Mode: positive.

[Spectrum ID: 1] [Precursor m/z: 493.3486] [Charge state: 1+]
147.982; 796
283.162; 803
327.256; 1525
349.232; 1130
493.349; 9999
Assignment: Tentative composition C27H50NaO6+. RT 920 s. Energy setting: 25.

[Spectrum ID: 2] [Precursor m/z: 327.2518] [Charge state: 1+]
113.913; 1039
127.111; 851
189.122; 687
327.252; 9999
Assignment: Tentative composition C19H35O4+. This scan alone may not settle the call. RT 930 s. Energy setting: 25.

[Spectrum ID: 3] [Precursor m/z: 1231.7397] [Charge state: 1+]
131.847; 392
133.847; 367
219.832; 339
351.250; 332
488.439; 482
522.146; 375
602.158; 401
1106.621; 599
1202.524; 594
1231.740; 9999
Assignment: Tentative composition C61H105KN10NaO12+. This ion alone may not settle the call. RT 1038 s. Energy setting: 25.

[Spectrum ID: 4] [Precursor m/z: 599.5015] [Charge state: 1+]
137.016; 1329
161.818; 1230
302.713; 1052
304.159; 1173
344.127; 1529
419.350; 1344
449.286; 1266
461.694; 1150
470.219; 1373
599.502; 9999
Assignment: Tentative composition C39H67O4+. This scan alone may not settle the call. RT 1015 s. Energy setting: 25.

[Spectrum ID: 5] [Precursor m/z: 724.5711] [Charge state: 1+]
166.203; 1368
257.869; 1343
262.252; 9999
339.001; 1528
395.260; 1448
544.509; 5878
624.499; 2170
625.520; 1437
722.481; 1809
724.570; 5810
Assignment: Tentative composition C42H78NO8+. RT 1061 s. Energy setting: 25.

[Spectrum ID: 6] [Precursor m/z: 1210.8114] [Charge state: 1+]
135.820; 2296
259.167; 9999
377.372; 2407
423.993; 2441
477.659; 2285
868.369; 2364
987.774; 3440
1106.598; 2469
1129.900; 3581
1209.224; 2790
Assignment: Tentative composition C61H109N11NaO12+. Some main peaks are unassigned, so the spectrum may be mixed. RT 1056 s. Energy setting: 25.

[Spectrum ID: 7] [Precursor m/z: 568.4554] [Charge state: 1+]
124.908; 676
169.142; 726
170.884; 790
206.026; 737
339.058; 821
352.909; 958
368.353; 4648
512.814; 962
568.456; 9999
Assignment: Tentative composition C33H62NO6+. This scan alone may not settle the call. RT 901 s. Energy setting: 25.

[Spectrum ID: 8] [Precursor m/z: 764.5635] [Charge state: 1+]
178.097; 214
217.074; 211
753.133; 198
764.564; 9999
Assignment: Ion formula C42H79NNaO9+; adduct and structure open. This ion alone may not settle the call. RT 1067 s. Energy setting: 25.

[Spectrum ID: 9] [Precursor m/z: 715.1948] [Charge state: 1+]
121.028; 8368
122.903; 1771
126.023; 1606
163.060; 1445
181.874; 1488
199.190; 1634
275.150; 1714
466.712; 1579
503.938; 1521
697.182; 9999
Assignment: Neutral losses: H2O to 697.182. Tentative formulas, best first: C33H35N2O16+, score 0.24. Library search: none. RT 1052 s. Energy setting: 25.

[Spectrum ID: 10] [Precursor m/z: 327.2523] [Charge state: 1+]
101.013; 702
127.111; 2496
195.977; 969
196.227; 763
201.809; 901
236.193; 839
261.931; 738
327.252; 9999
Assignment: Tentative composition C19H35O4+. RT 932 s. Energy setting: 25.

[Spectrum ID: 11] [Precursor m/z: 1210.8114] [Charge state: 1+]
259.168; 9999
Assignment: Tentative composition C61H109N11NaO12+. RT 1035 s. Energy setting: 25.
Structure candidates for C61H109N11O12 [M+Na]+, most likely first: Cyclosporin B, CC=CCC(C)C(O)C1C(=O)NC(C)C(=O)N(C)CC(=O)N(C)C(CC(C)C)C(=O)NC(C(C)C)C(=O)N(C)C(CC(C)C)C(=O)NC(C)C(=O)NC(C)C(=O)N(C)C(CC(C)C)C(=O)N(C)C(CC(C)C)C(=O)N(C)C(C(C)C)C(=O)N1C, p=17%; Cyclosporin E, CC=CCC(C)C(O)C1C(=O)NC(CC)C(=O)N(C)CC(=O)N(C)C(CC(C)C)C(=O)NC(C(C)C)C(=O)N(C)C(CC(C)C)C(=O)NC(C)C(=O)NC(C)C(=O)N(C)C(CC(C)C)C(=O)N(C)C(CC(C)C)C(=O)NC(C(C)C)C(=O)N1C, p=6%; cyclosporin A metabolite M21, CC=CCC(C)C(O)C1C(=O)NC(CC)C(=O)N(C)CC(=O)NC(CC(C)C)C(=O)NC(C(C)C)C(=O)N(C)C(CC(C)C)C(=O)NC(C)C(=O)NC(C)C(=O)N(C)C(CC(C)C)C(=O)N(C)C(CC(C)C)C(=O)N(C)C(C(C)C)C(=O)N1C, p=4%; CC=CCCC(O)C1C(=O)NC(CC)C(=O)N(C)CC(=O)N(C)C(CC(C)C)C(=O)NC(C(C)C)C(=O)N(C)C(CC(C)C)C(=O)NC(C)C(=O)NC(C)C(=O)N(C)C(CC(C)C)C(=O)N(C)C(CC(C)C)C(=O)N(C)C(C(C)C)C(=O)N1C, p=3%; something else, p=70%
Peaks: 259.168 = C17H23O2+

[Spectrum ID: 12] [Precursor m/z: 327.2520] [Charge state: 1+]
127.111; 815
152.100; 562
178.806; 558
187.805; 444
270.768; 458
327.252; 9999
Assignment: Tentative composition C19H35O4+. This scan alone may not settle the call. RT 910 s. Energy setting: 25.

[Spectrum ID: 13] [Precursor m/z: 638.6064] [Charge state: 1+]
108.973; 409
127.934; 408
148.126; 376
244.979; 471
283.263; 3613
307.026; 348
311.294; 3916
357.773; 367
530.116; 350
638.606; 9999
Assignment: Ion formula C40H80NO4+; adduct and structure open. This scan alone may not settle the call. RT 1020 s. Energy setting: 25.

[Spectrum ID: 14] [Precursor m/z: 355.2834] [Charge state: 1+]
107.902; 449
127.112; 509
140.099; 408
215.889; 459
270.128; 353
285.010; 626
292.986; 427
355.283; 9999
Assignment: Ion formula C21H39O4+; adduct and structure open. This scan alone may not settle the call. RT 1010 s. Energy setting: 25.

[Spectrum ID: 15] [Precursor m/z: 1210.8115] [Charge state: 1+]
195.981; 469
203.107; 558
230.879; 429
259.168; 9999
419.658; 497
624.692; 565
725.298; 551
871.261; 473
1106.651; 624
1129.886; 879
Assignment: Tentative composition C61H109N11NaO12+. This scan alone may not settle the call. RT 1032 s. Energy setting: 25.
Structure candidates for C61H109N11O12 [M+Na]+, most likely first: Cyclosporin B, CC=CCC(C)C(O)C1C(=O)NC(C)C(=O)N(C)CC(=O)N(C)C(CC(C)C)C(=O)NC(C(C)C)C(=O)N(C)C(CC(C)C)C(=O)NC(C)C(=O)NC(C)C(=O)N(C)C(CC(C)C)C(=O)N(C)C(CC(C)C)C(=O)N(C)C(C(C)C)C(=O)N1C, p=14%; Cyclosporin E, CC=CCC(C)C(O)C1C(=O)NC(CC)C(=O)N(C)CC(=O)N(C)C(CC(C)C)C(=O)NC(C(C)C)C(=O)N(C)C(CC(C)C)C(=O)NC(C)C(=O)NC(C)C(=O)N(C)C(CC(C)C)C(=O)N(C)C(CC(C)C)C(=O)NC(C(C)C)C(=O)N1C, p=5%; cyclosporin A metabolite M21, CC=CCC(C)C(O)C1C(=O)NC(CC)C(=O)N(C)CC(=O)NC(CC(C)C)C(=O)NC(C(C)C)C(=O)N(C)C(CC(C)C)C(=O)NC(C)C(=O)NC(C)C(=O)N(C)C(CC(C)C)C(=O)N(C)C(CC(C)C)C(=O)N(C)C(C(C)C)C(=O)N1C, p=3%; something else, p=78%
Peaks: 725.298 = C34H46N4NaO12+; 259.168 = C17H23O2+

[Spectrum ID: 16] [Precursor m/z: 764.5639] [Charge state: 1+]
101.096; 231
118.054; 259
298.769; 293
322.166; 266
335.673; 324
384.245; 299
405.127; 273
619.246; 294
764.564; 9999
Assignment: Tentative composition C42H79NNaO9+. This ion alone may not settle the call. RT 1059 s. Energy setting: 25.

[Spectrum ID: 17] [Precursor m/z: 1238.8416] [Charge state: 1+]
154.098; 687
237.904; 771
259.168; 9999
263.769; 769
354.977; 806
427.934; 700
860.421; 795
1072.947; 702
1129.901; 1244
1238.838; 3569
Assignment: Likely formula C63H113N11O12 ([M+Na]+, ion C63H113N11NaO12+). This scan alone may not settle the call. RT 1033 s. Energy setting: 25.
Structure candidates for C63H113N11O12 [M+Na]+, most likely first: Alisporivir, CC=CCC(C)C(O)C1C(=O)NC(CC)C(=O)N(C)C(C)C(=O)N(CC)C(C(C)C)C(=O)NC(C(C)C)C(=O)N(C)C(CC(C)C)C(=O)NC(C)C(=O)NC(C)C(=O)N(C)C(CC(C)C)C(=O)N(C)C(CC(C)C)C(=O)N(C)C(C(C)C)C(=O)N1C, p=23%; CC=CCC(C)C(O)C1C(=O)NC(CC)C(=O)N(C)C(C)C(=O)N(C)C(CC(C)C)C(=O)NC(C(C)C)C(=O)N(C)C(CC(C)C)C(=O)NC(C)C(=O)NC(C)C(=O)N(C)C(CC(C)C)C(=O)N(C)C(CC(C)C)C(=O)N(C)C(C(C)C)C(=O)N1C, p=6%; CC=CCC(C)C(O)C1C(=O)NC(CC)C(=O)N(C)CC(=O)N(C)C(CC(C)C)C(=O)NC(C(C)C)C(=O)N(C)C(CC(C)C)C(=O)NC(C)C(=O)N(C)C(C)C(=O)N(C)C(CC(C)C)C(=O)N(C)C(CC(C)C)C(=O)N(C)C(C(C)C)C(=O)N1C, p=3%; something else, p=68%
Peaks: 1238.838 = C63H113N11NaO12+ (precursor); 860.421 = C36H59N11NaO12+; 259.168 = C17H23O2+

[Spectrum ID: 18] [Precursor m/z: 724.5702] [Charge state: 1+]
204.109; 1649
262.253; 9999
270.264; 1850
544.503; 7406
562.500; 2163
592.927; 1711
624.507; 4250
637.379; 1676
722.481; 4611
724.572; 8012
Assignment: Tentative composition C42H78NO8+. RT 1069 s. Energy setting: 25.

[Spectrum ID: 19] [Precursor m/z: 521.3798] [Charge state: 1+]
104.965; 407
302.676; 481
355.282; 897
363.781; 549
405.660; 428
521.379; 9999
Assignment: Tentative composition C29H54NaO6+. This scan alone may not settle the call. RT 1004 s. Energy setting: 25.

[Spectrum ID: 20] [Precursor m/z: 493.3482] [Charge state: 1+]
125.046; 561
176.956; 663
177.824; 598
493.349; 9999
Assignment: Tentative composition C27H50NaO6+. This scan alone may not settle the call. RT 917 s. Energy setting: 25.

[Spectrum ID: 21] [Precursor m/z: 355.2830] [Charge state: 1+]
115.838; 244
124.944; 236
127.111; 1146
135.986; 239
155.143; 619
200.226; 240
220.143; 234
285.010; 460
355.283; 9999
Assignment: Tentative composition C21H39O4+. This scan alone may not settle the call. RT 1006 s. Energy setting: 25.
Peaks: 355.283 = C21H39O4+ (precursor); 155.143 = C10H19O+; 127.111 = C8H15O+

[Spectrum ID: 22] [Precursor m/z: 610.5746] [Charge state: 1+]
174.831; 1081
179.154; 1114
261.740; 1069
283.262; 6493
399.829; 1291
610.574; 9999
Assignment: Tentative composition C38H76NO4+. This scan alone may not settle the call. RT 951 s. Energy setting: 25.
Structure candidates for C38H76NO4 [M]+, most likely first: bis(2-hexadecanoyloxyethyl)-dimethylazanium, CCCCCCCCCCCCCCCC(=O)OCC[N+](C)(C)CCOC(=O)CCCCCCCCCCCCCCC, p=13%; something else, p=87%
Peaks: 610.574 = C38H76NO4+ (precursor); 283.262 = C18H35O2+

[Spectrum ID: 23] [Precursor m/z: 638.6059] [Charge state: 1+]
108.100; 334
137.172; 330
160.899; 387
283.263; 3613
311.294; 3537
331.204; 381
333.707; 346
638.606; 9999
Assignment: Ion formula C40H80NO4+; adduct and structure open. This scan alone may not settle the call. RT 1014 s. Energy setting: 25.

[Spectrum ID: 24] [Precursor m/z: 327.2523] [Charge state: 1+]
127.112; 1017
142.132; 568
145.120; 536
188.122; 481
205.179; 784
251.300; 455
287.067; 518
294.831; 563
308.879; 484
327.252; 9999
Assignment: Tentative composition C19H35O4+. RT 999 s. Energy setting: 25.

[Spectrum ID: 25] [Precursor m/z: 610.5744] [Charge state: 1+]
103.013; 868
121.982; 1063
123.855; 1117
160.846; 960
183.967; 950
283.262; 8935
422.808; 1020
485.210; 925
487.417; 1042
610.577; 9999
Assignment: Tentative composition C38H76NO4+. This scan alone may not settle the call. RT 944 s. Energy setting: 25.
Structure candidates for C38H76NO4 [M]+, most likely first: bis(2-hexadecanoyloxyethyl)-dimethylazanium, CCCCCCCCCCCCCCCC(=O)OCC[N+](C)(C)CCOC(=O)CCCCCCCCCCCCCCC, p=25%; something else, p=75%
Peaks: 610.577 = C38H76NO4+ (precursor); 283.262 = C18H35O2+

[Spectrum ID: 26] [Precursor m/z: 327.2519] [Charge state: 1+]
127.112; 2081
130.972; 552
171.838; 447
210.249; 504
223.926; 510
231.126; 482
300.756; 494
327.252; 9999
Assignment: Ion formula C19H35O4+; adduct and structure open. This scan alone may not settle the call. RT 1007 s. Energy setting: 25.

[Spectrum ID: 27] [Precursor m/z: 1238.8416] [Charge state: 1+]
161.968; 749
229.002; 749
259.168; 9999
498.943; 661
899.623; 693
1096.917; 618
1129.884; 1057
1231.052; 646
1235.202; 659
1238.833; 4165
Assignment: Tentative composition C63H113N11NaO12+. This scan alone may not settle the call. RT 1041 s. Energy setting: 25.
Structure candidates for C63H113N11O12 [M+Na]+, most likely first: Alisporivir, CC=CCC(C)C(O)C1C(=O)NC(CC)C(=O)N(C)C(C)C(=O)N(CC)C(C(C)C)C(=O)NC(C(C)C)C(=O)N(C)C(CC(C)C)C(=O)NC(C)C(=O)NC(C)C(=O)N(C)C(CC(C)C)C(=O)N(C)C(CC(C)C)C(=O)N(C)C(C(C)C)C(=O)N1C, p=26%; something else, p=74%
Peaks: 1238.833 = C63H113N11NaO12+ (precursor); 259.168 = C17H23O2+

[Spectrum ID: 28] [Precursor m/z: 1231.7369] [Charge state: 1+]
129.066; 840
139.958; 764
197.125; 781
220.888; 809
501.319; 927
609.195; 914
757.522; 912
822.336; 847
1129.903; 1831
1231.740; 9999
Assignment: Tentative composition C61H105KN10NaO12+. This ion alone may not settle the call. RT 1044 s. Energy setting: 25.
Peaks: 1231.740 = C61H105KN10NaO12+ (precursor); 822.336 = C36H54KN7NaO11+

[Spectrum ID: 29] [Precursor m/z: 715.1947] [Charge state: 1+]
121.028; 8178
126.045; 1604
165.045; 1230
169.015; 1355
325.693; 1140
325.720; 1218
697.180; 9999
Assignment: No formula scored well. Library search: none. RT 904 s. Energy setting: 25.

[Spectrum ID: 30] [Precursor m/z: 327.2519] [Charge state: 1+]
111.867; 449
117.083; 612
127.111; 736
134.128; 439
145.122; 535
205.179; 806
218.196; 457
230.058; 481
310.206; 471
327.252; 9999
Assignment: Tentative composition C19H35O4+. This scan alone may not settle the call. RT 927 s. Energy setting: 25.

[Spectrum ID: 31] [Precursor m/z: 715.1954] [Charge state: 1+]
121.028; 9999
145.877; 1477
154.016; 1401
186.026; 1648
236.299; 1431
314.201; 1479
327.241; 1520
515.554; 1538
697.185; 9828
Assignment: Tentative formulas, best first: C31H37F2N2O13S+, score 0.81; C33H35N2O16+, score 0.18. Top candidate: [M+H]+ of C31H36F2N2O13S. Assuming C31H37F2N2O13S+: assigned ions: 697.185 C31H35F2N2O12S+, 327.241 C21H31N2O+, 154.016 C3H8NO4S+. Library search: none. RT 945 s. Energy setting: 25.

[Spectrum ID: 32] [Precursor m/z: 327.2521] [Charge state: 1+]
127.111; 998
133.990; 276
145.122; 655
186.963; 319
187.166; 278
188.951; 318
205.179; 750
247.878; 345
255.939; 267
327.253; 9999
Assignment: Tentative composition C19H35O4+. This scan alone may not settle the call. RT 912 s. Energy setting: 25.
Peaks: 327.253 = C19H35O4+ (precursor); 205.179 = C11H25O3+; 145.122 = C8H17O2+; 127.111 = C8H15O+

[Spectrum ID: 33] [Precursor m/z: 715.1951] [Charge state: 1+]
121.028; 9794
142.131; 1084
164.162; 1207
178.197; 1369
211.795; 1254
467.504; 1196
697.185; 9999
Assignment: Tentative formulas, best first: C33H35N2O16+, score 0.13. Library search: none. RT 906 s. Energy setting: 25.

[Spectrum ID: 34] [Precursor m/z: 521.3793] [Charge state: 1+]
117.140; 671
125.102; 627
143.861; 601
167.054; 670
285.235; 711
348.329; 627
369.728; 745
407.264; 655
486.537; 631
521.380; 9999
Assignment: Tentative composition C29H54NaO6+. This scan alone may not settle the call. RT 1008 s. Energy setting: 25.

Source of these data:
Organism: Hevea brasiliensis
MS platform: Thermo LTQ XL
Run details: strain: RRIM 600; material: latex; method: positive mode, reversed phase C18; chromatography: Reversed phase; CERI L-column3 C18 Metal-Free column (100 x 2mm, 2µm); species: H. brasiliensis RRIM 600; sample source: Latex
Dataset: Comprehensive lipidomic analysis of six Hevea species and varieties related to latex biosynthesis
